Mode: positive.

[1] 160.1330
160.1336 Th / 1000 <precursor>
101.0594 Th / 723 <C5H9O2+ loss of C3H9N>
83.0495 Th / 377 <C5H7O+ loss of C3H11NO>
86.0975 Th / 102
133.0341 Th / 86
85.0141 Th / 78
115.0233 Th / 72
103.0250 Th / 64
60.0831 Th / 53
84.0151 Th / 51
75.0095 Th / 47
102.0932 Th / 44
112.0277 Th / 42
151.0458 Th / 37
93.0207 Th / 37
68.9825 Th / 34
121.0352 Th / 32
87.0129 Th / 29
112.9922 Th / 29
102.0612 Th / 25
142.1247 Th / 25
114.0903 Th / 25
The ion is C8H18NO2+. This scan alone may not settle the call. (p = 0.97). RT = 0.2 min.
Structure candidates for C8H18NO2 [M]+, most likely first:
  (2-hydroxy-4-oxopentyl)-trimethylazanium, CC(=O)CC(O)C[N+](C)(C)C (11%)
  something else (89%)

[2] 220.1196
148.0613 Th / 1000 <C6H6N5+ loss of C4H8O>
220.1194 Th / 396 <precursor>
203.0251 Th / 149
136.0612 Th / 95 <C5H6N5+ loss of C5H8O>
119.0356 Th / 92 <C5H3N4+>
121.0520 Th / 75
149.0655 Th / 56
162.0786 Th / 41
138.0558 Th / 38
202.1091 Th / 33
160.0622 Th / 27
122.0613 Th / 26
185.0818 Th / 25
131.0012 Th / 21
Tentatively Zeatin, CC(=CCNc1nc[nH]c2ncnc1-2)CO (C10H13N5O, [M+H]+). (p = 0.57). RT = 0.4 min.
Structure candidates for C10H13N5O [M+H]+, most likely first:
  Zeatin, CC(=CCNc1nc[nH]c2ncnc1-2)CO (57%)
  3-ethyl-1-(7H-purin-6-yl)azetidin-3-ol, CCC1(O)CN(c2ncnc3nc[nH]c23)C1 (9%)
  something else (34%)

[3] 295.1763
151.0391 Th / 1000 <C8H7O3+>
222.1125 Th / 206 <C12H16NO3+ loss of C2H7N3>
136.0760 Th / 202 <C8H10NO+>
152.0423 Th / 72
221.1296 Th / 72
119.0497 Th / 62 <C8H7O+>
295.1755 Th / 45 <precursor>
206.9983 Th / 44
91.0563 Th / 37
243.0203 Th / 37
129.1006 Th / 27
261.0279 Th / 26
164.0716 Th / 25
145.0476 Th / 22
202.1072 Th / 22
225.0072 Th / 21
293.1524 Th / 21
86.0956 Th / 20
Best ion formula, uncertain: C14H23N4O3+. Another ion of the same compound would help confirm this. (p = 0.70). RT = 2.3 min
